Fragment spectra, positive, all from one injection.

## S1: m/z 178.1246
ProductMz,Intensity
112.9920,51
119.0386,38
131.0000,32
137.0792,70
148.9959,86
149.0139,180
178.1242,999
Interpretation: Composition C11H16NO+; not identified further. A better scan would help confirm this. Retention time: 493 s.

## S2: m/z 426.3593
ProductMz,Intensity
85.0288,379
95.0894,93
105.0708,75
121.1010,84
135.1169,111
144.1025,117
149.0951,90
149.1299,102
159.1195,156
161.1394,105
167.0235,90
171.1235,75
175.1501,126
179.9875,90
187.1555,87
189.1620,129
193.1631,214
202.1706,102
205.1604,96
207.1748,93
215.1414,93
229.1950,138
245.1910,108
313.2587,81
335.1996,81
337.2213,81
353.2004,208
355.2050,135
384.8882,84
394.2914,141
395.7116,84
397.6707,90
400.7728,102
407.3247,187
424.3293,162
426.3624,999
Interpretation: Composition C25H48NO4+; not identified further. A better scan would help confirm this. Retention time: 496 s.

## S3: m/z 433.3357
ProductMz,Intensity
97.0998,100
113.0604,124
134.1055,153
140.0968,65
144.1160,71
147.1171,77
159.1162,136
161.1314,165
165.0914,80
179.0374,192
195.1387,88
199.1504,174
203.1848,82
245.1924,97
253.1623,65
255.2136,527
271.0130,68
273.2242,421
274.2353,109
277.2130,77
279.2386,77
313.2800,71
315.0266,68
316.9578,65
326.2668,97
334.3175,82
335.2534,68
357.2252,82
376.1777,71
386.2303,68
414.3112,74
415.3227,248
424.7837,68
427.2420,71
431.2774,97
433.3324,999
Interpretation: Ion formula probably C27H45O4+. A better scan would help confirm this. Retention time: 497 s.

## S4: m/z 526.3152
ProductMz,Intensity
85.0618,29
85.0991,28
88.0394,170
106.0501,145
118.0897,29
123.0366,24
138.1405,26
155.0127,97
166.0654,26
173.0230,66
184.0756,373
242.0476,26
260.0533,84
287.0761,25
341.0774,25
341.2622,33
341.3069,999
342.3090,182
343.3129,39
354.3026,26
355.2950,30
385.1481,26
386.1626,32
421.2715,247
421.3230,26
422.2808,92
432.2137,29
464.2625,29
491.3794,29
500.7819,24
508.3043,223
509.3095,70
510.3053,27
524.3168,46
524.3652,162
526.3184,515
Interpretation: Tentatively the lipid LPS 18:0 (C24H48NO9P, [M+H]+). Retention time: 500 s.
Peaks:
- 526.3184 = C24H49NO9P+ (precursor)
- 508.3043 = C24H47NO8P+ (loss of H2O)
- 421.2715 = C21H42O6P+ (loss of C3H7NO3)
- 341.3069 = C21H41O3+ (loss of C3H8NO6P)
- 184.0756 = C12H10NO+
- 106.0501 = C3H8NO3+
- 88.0394 = C3H6NO2+

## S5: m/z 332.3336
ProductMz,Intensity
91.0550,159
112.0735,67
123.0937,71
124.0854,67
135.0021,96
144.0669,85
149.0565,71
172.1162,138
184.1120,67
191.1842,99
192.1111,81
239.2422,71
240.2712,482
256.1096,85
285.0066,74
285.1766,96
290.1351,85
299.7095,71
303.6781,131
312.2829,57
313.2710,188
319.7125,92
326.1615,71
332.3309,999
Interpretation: Ion formula probably C23H42N+. Retention time: 500 s.

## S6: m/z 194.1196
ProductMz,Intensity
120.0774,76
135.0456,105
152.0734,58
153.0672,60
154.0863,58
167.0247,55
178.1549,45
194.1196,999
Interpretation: Ion formula probably C11H16NO2+. A better scan would help confirm this. Retention time: 501 s.

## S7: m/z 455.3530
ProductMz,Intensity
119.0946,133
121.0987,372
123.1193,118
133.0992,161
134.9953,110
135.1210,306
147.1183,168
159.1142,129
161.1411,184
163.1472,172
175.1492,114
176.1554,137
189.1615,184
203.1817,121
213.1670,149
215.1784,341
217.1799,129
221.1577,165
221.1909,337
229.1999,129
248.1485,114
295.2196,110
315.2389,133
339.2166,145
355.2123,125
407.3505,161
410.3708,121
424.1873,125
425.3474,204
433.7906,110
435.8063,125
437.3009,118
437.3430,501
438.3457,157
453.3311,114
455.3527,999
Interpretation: Composition C30H47O3+; not identified further. Some main peaks are unassigned, so the spectrum may be mixed. Retention time: 502 s.

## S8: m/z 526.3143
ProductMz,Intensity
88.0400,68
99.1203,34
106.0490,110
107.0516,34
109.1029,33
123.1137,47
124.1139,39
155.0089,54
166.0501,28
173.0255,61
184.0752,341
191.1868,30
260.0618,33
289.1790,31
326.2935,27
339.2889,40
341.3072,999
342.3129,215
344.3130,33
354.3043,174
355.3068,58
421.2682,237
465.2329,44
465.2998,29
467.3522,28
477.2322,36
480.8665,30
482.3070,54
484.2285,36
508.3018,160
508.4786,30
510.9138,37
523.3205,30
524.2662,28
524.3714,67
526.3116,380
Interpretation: Tentatively the lipid LPS 18:0 (C24H48NO9P, [M+H]+). Retention time: 503 s.
Peaks:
- 526.3116 = C24H49NO9P+ (precursor)
- 508.3018 = C24H47NO8P+ (loss of H2O)
- 421.2682 = C21H42O6P+ (loss of C3H7NO3)
- 341.3072 = C21H41O3+ (loss of C3H8NO6P)
- 339.2889 = C21H39O3+ (loss of C3H10NO6P)
- 155.0089 = C3H8O5P+
- 106.0490 = C3H8NO3+
- 88.0400 = C3H6NO2+

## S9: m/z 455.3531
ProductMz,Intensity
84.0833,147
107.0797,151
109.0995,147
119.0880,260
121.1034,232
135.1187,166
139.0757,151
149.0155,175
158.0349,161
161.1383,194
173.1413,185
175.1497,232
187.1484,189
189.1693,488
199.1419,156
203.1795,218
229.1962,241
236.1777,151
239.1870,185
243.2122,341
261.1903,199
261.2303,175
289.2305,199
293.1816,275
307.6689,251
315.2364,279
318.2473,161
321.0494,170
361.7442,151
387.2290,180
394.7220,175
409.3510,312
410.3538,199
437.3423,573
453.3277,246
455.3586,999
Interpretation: Neutral losses: H2O to 437.3423, CH2O2 to 409.3510. By mass alone: 107.0797 C3H11N2O2+. No confident formula. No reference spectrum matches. Retention time: 503 s.

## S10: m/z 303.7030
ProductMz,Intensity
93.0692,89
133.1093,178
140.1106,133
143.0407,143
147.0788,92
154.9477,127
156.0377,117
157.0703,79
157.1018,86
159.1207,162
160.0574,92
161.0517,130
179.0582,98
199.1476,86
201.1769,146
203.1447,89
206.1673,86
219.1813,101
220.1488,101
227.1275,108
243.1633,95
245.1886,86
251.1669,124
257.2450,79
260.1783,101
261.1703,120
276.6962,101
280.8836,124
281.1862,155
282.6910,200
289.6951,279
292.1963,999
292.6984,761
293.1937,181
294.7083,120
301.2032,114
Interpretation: No confident formula. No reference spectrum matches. Retention time: 504 s.

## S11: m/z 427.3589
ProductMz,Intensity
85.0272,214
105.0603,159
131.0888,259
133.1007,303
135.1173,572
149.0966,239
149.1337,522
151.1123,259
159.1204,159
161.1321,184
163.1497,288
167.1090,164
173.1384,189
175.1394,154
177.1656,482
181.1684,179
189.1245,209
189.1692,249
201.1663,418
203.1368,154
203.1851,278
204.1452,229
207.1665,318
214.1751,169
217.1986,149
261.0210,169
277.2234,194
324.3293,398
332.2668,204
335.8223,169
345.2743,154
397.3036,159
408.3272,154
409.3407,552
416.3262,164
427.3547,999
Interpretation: Ion formula probably C29H47O2+. Some main peaks are unassigned, so the spectrum may be mixed. Retention time: 504 s.

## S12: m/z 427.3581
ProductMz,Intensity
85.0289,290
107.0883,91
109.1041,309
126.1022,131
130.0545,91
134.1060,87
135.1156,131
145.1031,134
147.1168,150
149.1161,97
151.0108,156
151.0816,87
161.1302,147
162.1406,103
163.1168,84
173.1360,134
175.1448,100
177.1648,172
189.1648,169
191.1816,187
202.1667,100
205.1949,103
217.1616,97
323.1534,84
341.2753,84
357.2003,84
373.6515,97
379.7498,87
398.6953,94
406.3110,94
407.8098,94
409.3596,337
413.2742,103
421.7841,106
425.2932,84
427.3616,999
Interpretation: Ion formula probably C29H47O2+. A better scan would help confirm this. Retention time: 505 s.

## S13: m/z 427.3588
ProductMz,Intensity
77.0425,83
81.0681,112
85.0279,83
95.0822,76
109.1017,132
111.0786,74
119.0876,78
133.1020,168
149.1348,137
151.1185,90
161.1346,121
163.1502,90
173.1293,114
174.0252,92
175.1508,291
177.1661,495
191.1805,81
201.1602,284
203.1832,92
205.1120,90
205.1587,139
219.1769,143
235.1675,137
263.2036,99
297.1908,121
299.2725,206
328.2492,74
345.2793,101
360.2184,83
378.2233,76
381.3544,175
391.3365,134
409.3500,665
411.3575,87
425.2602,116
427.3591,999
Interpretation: Ion formula probably C29H47O2+. Retention time: 506 s.

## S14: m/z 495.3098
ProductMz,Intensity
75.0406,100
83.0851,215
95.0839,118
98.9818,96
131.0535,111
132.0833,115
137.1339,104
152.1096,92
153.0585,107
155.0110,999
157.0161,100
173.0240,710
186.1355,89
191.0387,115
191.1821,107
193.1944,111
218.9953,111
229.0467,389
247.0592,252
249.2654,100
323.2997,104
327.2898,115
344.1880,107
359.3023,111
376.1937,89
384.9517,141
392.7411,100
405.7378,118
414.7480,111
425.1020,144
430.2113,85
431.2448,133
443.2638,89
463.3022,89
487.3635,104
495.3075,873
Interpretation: Tentatively the lipid LPG O-18:2 (C24H47O8P, [M+H]+). A better scan would help confirm this. Retention time: 507 s.
Peaks:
- 495.3075 = C24H48O8P+ (precursor)
- 327.2898 = C20H39O3+ (loss of C4H9O5P)
- 229.0467 = C6H14O7P+
- 193.1944 = C14H25+
- 137.1339 = C10H17+
- 95.0839 = C7H11+
- 83.0851 = C6H11+

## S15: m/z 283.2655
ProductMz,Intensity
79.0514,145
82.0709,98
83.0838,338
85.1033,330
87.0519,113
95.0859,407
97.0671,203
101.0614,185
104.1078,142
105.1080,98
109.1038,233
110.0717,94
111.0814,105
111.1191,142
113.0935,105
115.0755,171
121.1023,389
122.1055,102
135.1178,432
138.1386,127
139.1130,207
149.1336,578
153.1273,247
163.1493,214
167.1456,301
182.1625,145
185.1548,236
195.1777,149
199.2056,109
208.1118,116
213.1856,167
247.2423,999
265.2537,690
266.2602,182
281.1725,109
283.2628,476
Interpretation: Tentatively the lipid FA 18:1 (C18H34O2, [M+H]+). Retention time: 507 s.
Peaks:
- 283.2628 = C18H35O2+ (precursor)
- 265.2537 = C18H33O+ (loss of H2O)
- 247.2423 = C18H31+ (loss of 2 H2O)
- 213.1856 = C13H25O2+ (loss of C5H10)
- 199.2056 = C13H27O+ (loss of C5H8O)
- 185.1548 = C11H21O2+ (loss of C7H14)
- 153.1273 = C10H17O+ (loss of C8H18O)
- 149.1336 = C11H17+ (loss of C7H18O2)
- 139.1130 = C9H15O+ (loss of C9H20O)
- 135.1178 = C10H15+ (loss of C8H20O2)
- 121.1023 = C9H13+ (loss of C9H22O2)
- 115.0755 = C6H11O2+ (loss of C12H24)
- 111.0814 = C7H11O+ (loss of C11H24O)
- 101.0614 = C5H9O2+ (loss of C13H26)
- 95.0859 = C7H11+ (loss of C11H24O2)
- 83.0838 = C6H11+

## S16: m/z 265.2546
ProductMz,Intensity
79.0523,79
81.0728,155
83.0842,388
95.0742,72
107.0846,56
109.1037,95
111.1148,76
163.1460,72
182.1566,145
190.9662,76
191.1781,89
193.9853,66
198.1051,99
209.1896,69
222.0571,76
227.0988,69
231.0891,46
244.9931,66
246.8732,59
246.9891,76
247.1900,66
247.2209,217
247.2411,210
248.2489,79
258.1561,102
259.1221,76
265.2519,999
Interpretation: Composition C18H33O+; not identified further. A better scan would help confirm this. Retention time: 509 s.

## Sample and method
Source: Mus musculus
Instrument: maXis
Study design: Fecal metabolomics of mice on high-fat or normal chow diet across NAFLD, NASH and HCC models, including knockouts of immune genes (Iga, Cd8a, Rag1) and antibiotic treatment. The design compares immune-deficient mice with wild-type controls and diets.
This injection: time: 6 months; antibiotics: none; material: feces; health: obese, CD8KO; genotype: Cd8a knockout; method: reverse phase C18, ESI positive, maXis Impact HD; treatment: normal chow diet; extract: ethanol-water (9:1); strain: C57Bl/6
Dataset: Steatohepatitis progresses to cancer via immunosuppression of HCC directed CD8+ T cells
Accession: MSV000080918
